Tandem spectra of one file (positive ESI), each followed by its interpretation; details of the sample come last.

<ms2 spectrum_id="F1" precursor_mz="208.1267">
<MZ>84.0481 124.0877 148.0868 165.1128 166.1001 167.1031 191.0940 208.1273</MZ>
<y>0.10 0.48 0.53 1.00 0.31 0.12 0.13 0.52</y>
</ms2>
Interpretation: Tentative composition C10H15N4O+. The selected precursor is its M+1 isotope peak. RT 7.7 min.

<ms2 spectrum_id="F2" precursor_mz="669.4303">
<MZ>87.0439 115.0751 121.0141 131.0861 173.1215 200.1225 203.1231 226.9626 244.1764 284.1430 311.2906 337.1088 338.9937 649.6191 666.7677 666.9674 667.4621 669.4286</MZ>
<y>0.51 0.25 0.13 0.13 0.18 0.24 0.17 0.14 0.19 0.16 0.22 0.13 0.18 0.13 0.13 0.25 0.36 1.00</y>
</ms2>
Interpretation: By mass alone: 131.0861 C10H11+, 87.0439 C4H7O2+. RT 8.2 min.

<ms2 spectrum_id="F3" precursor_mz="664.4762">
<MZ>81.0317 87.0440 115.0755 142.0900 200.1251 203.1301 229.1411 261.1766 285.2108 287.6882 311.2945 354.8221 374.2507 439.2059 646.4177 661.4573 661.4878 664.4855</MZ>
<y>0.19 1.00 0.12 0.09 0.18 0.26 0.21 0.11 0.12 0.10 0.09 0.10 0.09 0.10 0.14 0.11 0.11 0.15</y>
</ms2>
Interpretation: By mass alone: 115.0755 C6H11O2+, 87.0440 C4H7O2+. RT 8.3 min.

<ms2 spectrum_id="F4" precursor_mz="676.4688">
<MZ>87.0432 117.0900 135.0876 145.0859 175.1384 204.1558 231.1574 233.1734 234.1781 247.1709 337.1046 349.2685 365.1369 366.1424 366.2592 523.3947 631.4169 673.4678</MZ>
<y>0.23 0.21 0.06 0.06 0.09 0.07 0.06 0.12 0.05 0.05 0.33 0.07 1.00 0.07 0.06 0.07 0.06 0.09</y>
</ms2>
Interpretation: By mass alone: 145.0859 C7H13O3+, 87.0432 C4H7O2+. RT 8.4 min.

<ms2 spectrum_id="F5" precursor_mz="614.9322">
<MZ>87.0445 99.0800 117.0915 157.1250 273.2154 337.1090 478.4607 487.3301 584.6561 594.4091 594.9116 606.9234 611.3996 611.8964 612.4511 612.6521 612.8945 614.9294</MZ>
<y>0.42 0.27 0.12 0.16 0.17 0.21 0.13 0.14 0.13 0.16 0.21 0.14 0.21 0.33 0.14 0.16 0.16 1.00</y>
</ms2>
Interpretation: By mass alone: 117.0915 C6H13O2+, 87.0445 C4H7O2+. RT 8.4 min.

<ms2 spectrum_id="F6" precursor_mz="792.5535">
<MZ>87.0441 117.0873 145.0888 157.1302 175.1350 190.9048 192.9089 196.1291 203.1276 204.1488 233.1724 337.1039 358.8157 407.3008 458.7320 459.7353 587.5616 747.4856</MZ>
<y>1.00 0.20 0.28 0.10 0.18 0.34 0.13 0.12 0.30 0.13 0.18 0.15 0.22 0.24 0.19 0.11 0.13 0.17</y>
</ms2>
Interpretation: By mass alone: 87.0441 C4H7O2+. RT 9.0 min.

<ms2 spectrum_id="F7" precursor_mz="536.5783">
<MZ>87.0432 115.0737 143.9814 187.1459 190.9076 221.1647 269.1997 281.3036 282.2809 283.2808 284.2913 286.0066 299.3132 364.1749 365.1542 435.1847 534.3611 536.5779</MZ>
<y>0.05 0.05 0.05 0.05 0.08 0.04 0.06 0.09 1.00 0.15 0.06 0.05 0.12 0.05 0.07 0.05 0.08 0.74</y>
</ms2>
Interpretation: Tentative composition C36H74NO+. A better scan would help confirm this. RT 9.2 min.

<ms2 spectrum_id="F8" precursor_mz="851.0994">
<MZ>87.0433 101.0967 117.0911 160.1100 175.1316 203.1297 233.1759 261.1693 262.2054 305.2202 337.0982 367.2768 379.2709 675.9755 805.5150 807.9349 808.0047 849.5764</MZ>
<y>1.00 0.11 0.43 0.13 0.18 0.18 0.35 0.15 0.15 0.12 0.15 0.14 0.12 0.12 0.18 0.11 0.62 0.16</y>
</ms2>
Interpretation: By mass alone: 117.0911 C6H13O2+, 101.0967 C6H13O+, 87.0433 C4H7O2+. RT 9.3 min.

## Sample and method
Instrument: maXis
Run type: blank
Data set: Danone fermentation study
